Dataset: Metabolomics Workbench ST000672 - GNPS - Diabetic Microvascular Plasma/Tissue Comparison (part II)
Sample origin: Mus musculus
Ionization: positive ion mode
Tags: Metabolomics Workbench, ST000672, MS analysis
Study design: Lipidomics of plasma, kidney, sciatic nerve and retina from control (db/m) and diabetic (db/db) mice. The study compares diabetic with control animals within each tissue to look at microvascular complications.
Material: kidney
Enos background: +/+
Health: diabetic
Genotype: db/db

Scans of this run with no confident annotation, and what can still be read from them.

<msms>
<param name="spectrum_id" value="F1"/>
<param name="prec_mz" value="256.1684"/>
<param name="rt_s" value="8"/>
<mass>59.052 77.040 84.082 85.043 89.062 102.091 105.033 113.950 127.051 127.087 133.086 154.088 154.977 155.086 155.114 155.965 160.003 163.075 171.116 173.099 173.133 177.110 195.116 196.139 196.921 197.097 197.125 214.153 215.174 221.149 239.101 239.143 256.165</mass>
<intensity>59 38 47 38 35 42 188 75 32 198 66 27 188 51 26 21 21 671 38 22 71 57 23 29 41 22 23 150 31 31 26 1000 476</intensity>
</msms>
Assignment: Mass differences fit NH3 to 239.143. Fragments with one fitting formula: 173.133 C13H17+, 155.086 C12H11+.

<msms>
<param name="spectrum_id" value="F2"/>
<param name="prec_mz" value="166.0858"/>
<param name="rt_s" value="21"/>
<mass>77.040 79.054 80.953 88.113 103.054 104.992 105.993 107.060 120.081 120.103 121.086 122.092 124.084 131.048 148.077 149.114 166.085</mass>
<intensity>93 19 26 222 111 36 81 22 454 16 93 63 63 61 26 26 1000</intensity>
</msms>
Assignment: Mass differences fit CH2O2 to 120.081. Fragments with one fitting formula: 120.081 C8H10N+, 103.054 C8H7+, 88.113 C5H14N+.

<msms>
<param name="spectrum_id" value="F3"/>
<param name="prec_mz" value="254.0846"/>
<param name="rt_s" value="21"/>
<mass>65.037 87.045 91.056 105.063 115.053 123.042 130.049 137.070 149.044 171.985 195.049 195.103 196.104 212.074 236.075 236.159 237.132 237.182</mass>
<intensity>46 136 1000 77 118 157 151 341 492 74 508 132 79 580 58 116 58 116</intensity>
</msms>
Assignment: Fragments with one fitting formula: 130.049 C5H8NO3+, 87.045 C4H7O2+.

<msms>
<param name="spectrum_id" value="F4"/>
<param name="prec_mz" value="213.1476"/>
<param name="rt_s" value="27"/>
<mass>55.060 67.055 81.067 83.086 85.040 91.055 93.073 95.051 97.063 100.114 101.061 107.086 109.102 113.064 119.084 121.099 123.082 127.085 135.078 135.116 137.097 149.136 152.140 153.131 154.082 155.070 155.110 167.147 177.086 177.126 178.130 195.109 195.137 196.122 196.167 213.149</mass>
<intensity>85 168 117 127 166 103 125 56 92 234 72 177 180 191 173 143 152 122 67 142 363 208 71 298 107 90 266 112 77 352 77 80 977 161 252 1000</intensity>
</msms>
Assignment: Composition C12H21O3+; not identified further.

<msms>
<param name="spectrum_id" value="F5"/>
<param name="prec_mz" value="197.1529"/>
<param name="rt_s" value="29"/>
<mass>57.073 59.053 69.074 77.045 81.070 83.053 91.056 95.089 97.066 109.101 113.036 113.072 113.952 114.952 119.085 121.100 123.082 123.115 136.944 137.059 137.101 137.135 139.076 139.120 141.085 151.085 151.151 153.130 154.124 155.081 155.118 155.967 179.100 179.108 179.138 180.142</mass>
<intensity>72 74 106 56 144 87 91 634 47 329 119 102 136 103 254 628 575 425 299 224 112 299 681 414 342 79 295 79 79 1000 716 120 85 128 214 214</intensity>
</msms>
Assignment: Fragments with one fitting formula: 109.101 C8H13+, 81.070 C6H9+.

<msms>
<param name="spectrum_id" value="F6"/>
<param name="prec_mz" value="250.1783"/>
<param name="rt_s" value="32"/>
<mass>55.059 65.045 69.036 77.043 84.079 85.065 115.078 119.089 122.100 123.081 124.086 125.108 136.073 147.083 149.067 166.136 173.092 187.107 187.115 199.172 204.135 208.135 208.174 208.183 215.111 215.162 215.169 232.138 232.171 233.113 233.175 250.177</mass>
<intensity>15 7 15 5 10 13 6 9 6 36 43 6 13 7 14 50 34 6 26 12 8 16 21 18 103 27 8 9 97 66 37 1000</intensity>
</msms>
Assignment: Best ion formula, uncertain: C13H25NNaO2+. This ion alone may not settle the call.

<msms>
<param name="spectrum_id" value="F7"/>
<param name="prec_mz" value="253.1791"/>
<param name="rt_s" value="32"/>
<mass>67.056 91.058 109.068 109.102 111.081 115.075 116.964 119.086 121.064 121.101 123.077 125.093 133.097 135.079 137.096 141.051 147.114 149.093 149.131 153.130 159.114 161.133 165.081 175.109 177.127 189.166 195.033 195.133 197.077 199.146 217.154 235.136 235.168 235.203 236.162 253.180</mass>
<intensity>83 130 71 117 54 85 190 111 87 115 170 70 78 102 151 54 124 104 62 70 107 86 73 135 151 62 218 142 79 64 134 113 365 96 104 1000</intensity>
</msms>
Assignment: Composition C15H25O3+; not identified further.

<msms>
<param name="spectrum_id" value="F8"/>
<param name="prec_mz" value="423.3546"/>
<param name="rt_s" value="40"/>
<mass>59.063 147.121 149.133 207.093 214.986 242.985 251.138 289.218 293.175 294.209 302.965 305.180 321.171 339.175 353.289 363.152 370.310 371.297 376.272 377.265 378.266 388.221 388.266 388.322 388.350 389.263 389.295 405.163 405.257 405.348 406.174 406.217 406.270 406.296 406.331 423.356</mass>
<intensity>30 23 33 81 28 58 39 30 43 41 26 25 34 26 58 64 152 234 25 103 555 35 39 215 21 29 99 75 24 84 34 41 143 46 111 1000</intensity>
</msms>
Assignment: Mass differences fit NH3 to 406.331. Fragments with one fitting formula: 149.133 C11H17+.

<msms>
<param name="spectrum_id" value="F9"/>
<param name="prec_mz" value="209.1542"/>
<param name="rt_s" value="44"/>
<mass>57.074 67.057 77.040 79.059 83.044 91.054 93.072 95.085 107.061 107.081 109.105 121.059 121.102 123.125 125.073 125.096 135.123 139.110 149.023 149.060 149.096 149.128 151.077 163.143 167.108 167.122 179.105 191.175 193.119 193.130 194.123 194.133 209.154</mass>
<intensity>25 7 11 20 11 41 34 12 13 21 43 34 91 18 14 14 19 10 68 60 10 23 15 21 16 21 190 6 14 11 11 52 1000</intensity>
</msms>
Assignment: Best ion formula, uncertain: C13H21O2+. This spectrum alone may not be enough to confirm it.

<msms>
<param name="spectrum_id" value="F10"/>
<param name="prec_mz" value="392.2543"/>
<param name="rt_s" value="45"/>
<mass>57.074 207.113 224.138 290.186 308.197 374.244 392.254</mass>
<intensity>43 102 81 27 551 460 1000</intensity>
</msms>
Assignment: Likely formula C21H33N3O4 ([M+H]+, ion C21H34N3O4+).
Ranked candidates for C21H33N3O4 [M+H]+: CC(C)(C)C(=O)Nc1cc(NC(=O)C(C)(C)C)c(O)c(NC(=O)C(C)(C)C)c1 (in silico) (0.19); something else (0.81)
Peaks: 392.254 = C21H34N3O4+ (precursor); 374.244 = C21H32N3O3+ loss of H2O; 308.197 = C16H26N3O3+ loss of C5H8O; 290.186 = C16H24N3O2+ loss of C5H10O2; 224.138 = C11H18N3O2+ loss of C10H16O2; 207.113 = C11H15N2O2+ loss of C10H19NO2

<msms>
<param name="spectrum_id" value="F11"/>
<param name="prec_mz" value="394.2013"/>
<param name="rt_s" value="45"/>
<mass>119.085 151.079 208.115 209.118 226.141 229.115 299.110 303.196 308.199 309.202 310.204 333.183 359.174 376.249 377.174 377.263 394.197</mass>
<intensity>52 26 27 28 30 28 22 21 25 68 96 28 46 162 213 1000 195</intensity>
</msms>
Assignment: Mass differences fit NH3 to 377.174. Fragments with one fitting formula: 119.085 C9H11+.

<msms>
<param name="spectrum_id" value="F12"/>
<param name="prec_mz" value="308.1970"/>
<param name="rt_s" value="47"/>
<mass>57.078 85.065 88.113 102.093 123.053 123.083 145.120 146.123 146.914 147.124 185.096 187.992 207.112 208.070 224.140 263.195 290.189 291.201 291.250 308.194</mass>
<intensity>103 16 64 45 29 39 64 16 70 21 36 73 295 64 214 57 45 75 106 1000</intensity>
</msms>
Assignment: Fragments with one fitting formula: 147.124 C5H15N4O+, 85.065 C5H9O+.

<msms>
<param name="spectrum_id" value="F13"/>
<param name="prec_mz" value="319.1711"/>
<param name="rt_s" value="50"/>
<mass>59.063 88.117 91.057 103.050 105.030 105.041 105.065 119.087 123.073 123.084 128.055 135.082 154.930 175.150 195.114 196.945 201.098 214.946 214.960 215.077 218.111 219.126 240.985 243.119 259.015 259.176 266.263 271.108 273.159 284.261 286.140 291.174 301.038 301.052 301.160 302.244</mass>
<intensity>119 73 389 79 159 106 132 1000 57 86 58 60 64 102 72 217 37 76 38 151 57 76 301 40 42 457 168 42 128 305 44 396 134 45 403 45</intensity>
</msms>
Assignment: Fragments with one fitting formula: 105.065 C3H9N2O2+, 103.050 C3H7N2O2+.

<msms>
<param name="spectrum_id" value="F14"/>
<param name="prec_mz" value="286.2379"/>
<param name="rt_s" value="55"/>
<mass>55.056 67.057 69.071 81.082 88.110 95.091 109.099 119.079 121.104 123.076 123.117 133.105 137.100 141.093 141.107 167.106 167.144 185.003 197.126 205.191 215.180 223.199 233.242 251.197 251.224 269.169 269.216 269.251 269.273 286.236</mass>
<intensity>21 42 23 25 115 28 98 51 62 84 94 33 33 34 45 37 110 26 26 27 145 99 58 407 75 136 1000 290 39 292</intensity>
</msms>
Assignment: Fragments with one fitting formula: 167.144 C11H19O+, 123.117 C9H15+.

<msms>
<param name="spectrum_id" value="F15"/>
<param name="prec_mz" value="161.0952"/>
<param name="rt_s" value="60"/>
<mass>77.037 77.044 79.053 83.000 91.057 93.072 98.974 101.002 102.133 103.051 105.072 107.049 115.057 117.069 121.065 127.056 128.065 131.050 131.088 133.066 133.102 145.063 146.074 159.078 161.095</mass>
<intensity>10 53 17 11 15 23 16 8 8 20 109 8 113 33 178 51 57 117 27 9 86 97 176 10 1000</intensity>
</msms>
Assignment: Composition C11H13O+; not identified further. Possibly formed in the source.

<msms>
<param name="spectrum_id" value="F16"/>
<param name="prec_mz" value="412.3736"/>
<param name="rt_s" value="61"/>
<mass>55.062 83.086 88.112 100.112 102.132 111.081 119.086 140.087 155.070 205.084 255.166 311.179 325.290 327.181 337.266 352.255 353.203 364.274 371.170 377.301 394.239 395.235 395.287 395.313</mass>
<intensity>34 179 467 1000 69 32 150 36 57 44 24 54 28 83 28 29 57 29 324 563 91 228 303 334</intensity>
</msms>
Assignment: Fragments with one fitting formula: 119.086 C9H11+, 100.112 C6H14N+, 88.112 C5H14N+, 83.086 C6H11+.
